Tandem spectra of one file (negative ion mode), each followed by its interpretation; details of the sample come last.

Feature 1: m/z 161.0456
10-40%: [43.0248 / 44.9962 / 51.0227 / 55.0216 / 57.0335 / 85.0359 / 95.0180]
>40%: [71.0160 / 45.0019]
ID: Best ion formula, uncertain: C6H9O5-. Some main peaks are unassigned, so the spectrum may be mixed. tR 344 s.

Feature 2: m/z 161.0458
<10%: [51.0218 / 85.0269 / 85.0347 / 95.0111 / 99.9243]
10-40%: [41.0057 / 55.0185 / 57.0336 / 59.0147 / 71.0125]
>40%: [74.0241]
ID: Best ion formula, uncertain: C6H9O5-. Some main peaks are unassigned, so the spectrum may be mixed. tR 345 s.

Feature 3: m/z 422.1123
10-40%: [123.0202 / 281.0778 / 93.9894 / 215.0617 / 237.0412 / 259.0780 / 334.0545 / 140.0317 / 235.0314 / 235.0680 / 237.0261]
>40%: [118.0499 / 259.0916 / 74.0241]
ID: Fragments with one fitting formula: 118.0499 C4H8NO3-, 74.0241 C2H4NO2-. Formula candidates: C18H21N3O7P-, score 0.16; C19H21ClN3O6-, score 0.10. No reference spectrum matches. tR 346 s.

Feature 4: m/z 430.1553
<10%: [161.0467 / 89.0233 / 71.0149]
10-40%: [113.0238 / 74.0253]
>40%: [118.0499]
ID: Best ion formula, uncertain: C15H28NO13-. tR 346 s.
Assigned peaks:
  74.0253: C2H4NO2-
  113.0238: C5H5O3-
  118.0499: C4H8NO3-
  161.0467: C6H9O5-

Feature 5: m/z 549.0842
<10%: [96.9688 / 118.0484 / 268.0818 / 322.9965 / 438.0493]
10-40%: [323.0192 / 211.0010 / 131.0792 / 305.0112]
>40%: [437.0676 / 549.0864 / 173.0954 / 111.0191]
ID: Best ion formula, uncertain: C18H22N4O14P-. tR 346 s.
Assigned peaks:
  96.9688: H2O4P-
  111.0191: C4H3N2O2-
  268.0818: C12H14NO6-
  549.0864: precursor

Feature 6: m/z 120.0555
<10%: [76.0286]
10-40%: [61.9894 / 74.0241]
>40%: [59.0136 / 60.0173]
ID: Fragments with one fitting formula: 59.0136 C2H3O2-. Formula: undetermined. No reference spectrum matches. The spectrum may be mixed. tR 348 s.

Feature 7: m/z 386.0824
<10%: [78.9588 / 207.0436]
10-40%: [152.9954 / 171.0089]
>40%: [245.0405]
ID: Formula candidates: C12H21NO11P-, score 0.21. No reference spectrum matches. tR 349 s.

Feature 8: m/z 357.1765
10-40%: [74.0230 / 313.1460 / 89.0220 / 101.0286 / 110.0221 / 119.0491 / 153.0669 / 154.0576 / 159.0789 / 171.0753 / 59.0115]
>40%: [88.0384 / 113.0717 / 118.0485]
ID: Formula: undetermined. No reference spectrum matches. tR 350 s.

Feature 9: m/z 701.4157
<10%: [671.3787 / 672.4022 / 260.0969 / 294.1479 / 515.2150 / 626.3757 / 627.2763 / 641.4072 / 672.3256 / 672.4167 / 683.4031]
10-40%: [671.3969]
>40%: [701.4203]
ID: Precursor loses H2O to 683.4031. Formula candidates: C42H57N2O7-, score 0.15. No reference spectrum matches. tR 350 s.

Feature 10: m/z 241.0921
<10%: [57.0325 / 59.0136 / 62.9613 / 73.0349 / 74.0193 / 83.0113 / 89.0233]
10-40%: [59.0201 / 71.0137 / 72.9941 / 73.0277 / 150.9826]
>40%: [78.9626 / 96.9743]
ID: Fragments with one fitting formula: 89.0233 C3H5O3-, 72.9941 C2HO3-, 71.0137 C3H3O2-, 59.0136 C2H3O2-. Formula: undetermined. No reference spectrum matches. tR 351 s.

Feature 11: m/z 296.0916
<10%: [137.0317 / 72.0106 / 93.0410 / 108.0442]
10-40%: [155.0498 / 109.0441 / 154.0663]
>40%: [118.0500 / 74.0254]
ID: Fragments with one fitting formula: 118.0500 C4H8NO3-, 74.0254 C2H4NO2-. Formula candidates: C9H18N3O6S-, score 0.14. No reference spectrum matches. tR 351 s.

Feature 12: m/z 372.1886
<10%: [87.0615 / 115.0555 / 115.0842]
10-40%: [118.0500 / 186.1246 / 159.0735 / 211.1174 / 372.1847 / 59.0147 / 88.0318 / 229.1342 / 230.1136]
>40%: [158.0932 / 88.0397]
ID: Ion C15H26N5O6-, likely [M-H]- of C15H27N5O6; structure open. tR 352 s.
Assigned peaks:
  59.0147: C2H3O2-
  88.0397: C3H6NO2-
  115.0555: C9H7-
  118.0500: C4H8NO3-
  158.0932: C6H12N3O2-
  186.1246: C8H16N3O2-
  211.1174: C8H19O6-
  229.1342: C14H17N2O-
  230.1136: C9H16N3O4-
  372.1847: precursor
Possible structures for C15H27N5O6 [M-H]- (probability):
  CC(N)C(=O)NC(C)C(=O)NC(C)C(=O)NC(C)C(=O)NC(C)C(=O)O (0.44)
  CNCC(=O)NC(C)C(=O)NC(C)C(=O)NC(C)C(=O)NC(C)C(=O)O (in silico) (0.03)
  something else (0.53)

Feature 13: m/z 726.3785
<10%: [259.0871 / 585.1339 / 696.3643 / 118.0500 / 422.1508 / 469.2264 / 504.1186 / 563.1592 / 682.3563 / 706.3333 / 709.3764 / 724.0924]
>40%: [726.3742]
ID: Precursor loses CH2O to 696.3643. Fragments with one fitting formula: 118.0500 C4H8NO3-. Formula: undetermined. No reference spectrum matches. tR 352 s.

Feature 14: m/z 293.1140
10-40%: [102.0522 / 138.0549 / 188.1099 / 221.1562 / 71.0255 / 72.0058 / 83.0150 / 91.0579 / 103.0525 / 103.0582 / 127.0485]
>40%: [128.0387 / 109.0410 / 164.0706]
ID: Best ion formula, uncertain: C14H17N2O5-. tR 352 s.

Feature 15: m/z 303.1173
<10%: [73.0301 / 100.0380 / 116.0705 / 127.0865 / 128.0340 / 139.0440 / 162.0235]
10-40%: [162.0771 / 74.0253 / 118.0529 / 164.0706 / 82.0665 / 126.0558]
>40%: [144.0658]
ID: Fragments with one fitting formula: 82.0665 C5H8N-, 74.0253 C2H4NO2-. Formula candidates: C12H19N2O7-, score 0.09. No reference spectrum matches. tR 352 s.

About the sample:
Source: Homo sapiens
Instrument: ABI Sciex 6600 TripleTOF
Strain: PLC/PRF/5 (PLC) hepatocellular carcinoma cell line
Genotype: wild type
Material: Cultured cells
This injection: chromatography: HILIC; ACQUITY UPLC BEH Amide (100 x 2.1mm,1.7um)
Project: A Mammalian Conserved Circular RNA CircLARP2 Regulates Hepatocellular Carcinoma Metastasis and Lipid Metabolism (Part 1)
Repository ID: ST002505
